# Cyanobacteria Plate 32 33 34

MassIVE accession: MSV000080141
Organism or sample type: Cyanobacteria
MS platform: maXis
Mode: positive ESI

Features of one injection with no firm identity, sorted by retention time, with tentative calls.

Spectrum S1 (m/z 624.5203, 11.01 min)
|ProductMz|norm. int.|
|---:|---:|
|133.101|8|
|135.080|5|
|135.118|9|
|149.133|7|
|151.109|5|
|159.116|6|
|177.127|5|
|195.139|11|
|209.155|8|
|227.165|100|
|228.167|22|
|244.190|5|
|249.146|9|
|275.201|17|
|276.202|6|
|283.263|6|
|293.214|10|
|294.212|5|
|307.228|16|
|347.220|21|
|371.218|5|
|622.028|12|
Fragments with one fitting formula: 159.116 C12H15+, 149.133 C11H17+, 135.118 C10H15+, 133.101 C10H13+.

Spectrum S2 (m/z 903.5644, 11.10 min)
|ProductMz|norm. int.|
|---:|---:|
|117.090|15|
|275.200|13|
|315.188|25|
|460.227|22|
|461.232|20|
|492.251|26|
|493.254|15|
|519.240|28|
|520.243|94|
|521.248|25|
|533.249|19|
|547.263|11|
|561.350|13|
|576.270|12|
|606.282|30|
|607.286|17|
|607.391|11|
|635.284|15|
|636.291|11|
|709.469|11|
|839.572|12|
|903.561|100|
Tentative composition C55H75N4O7+. Likely class: Tetrapyrroles and derivatives. Estimated probability 0.64.
Chance of each structure for C55H74N4O7 [M+H]+: C=Cc1c(C)c2cc3nc(c4c5nc(cc6[nH]c(cc1[nH]2)c(C)c6CC)C(C)=C5C1(O)OOC41C(=O)OC)C(CCC(=O)OCC=C(C)CCCC(C)CCCC(C)CCCC(C)C)C3C (22%); C=Cc1c(C)c2cc3nc(c4c5nc(cc6[nH]c(cc1[nH]2)c(C)c6CC)C(C)=C5C(=O)OC4(O)C(=O)OC)C(CCC(=O)OCC=C(C)CCCC(C)CCCC(C)CCCC(C)C)C3C (5%); none of these (73%)
Annotated peaks: m/z 275.200 C18H27O2+; m/z 315.188 C10H27N4O7+; m/z 460.227 C32H30NO2+; m/z 493.254 C37H33O+; m/z 520.243 C29H34N3O6+; m/z 533.249 C30H35N3O6+•; m/z 576.270 C32H38N3O7+; m/z 606.282 C38H40NO6+; m/z 635.284 C37H39N4O6+; m/z 636.291 C39H42NO7+; m/z 903.561 C55H75N4O7+ (precursor)

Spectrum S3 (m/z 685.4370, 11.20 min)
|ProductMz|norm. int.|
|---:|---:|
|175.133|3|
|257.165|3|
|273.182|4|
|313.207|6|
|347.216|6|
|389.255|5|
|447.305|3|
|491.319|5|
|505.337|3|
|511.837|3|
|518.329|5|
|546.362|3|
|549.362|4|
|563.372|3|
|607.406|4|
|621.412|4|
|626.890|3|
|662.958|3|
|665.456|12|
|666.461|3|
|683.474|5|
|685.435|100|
Tentative composition C42H63NaO4P+. Another ion of the same compound would help confirm this.

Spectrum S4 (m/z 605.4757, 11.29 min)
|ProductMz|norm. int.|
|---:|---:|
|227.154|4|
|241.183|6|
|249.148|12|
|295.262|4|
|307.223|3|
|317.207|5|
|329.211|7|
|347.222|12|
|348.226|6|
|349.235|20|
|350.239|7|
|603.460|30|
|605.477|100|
Tentative composition C35H66NaO6+.

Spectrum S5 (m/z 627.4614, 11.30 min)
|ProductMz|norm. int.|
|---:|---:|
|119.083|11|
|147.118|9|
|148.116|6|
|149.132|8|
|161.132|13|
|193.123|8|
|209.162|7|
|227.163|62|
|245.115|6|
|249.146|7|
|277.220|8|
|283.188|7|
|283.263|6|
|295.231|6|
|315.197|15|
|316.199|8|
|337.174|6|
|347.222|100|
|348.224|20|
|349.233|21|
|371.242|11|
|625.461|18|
Fragments with one fitting formula: 161.132 C12H17+, 149.132 C11H17+.

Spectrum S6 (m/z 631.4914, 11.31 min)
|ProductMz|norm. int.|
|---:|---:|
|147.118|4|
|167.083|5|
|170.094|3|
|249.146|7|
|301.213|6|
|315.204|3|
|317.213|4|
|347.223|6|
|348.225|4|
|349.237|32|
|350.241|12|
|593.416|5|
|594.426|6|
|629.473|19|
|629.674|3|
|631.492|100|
Fragments with one fitting formula: 147.118 C11H15+. Formula candidates: C37H68NaO6+, score 0.10.

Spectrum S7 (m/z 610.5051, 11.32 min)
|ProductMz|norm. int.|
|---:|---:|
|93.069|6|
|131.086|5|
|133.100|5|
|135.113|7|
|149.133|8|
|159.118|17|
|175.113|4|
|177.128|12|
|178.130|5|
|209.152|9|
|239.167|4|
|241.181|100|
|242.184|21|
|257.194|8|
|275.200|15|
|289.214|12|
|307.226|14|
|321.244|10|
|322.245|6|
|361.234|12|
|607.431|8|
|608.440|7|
Tentative composition C36H68NO6+. Estimated probability 0.59.
Annotated peaks: m/z 131.086 C10H11+; m/z 149.133 C11H17+; m/z 159.118 C12H15+; m/z 175.113 C12H15O+; m/z 177.128 C12H17O+; m/z 241.181 C14H25O3+; m/z 275.200 C18H27O2+; m/z 289.214 C19H29O2+; m/z 307.226 C19H31O3+

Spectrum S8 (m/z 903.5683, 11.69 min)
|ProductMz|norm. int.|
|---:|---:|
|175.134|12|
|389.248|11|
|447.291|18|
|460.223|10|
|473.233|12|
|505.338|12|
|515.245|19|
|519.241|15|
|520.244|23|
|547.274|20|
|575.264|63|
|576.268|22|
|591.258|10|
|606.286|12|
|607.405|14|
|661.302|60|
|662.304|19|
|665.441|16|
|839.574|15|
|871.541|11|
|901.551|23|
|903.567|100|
Tentative composition C55H75N4O7+. This scan alone may not settle the call. Estimated probability 0.76.
Annotated peaks: m/z 175.134 C9H19O3+; m/z 389.248 C27H33O2+; m/z 447.291 C30H39O3+; m/z 460.223 C27H30N3O4+; m/z 505.338 C27H45N4O5+; m/z 547.274 C36H37NO4+•; m/z 575.264 C35H35N4O4+; m/z 591.258 C35H35N4O5+; m/z 606.286 C38H40NO6+; m/z 661.302 C39H41N4O6+; m/z 871.541 C54H71N4O6+ (loss of CH4O); m/z 903.567 C55H75N4O7+ (precursor)
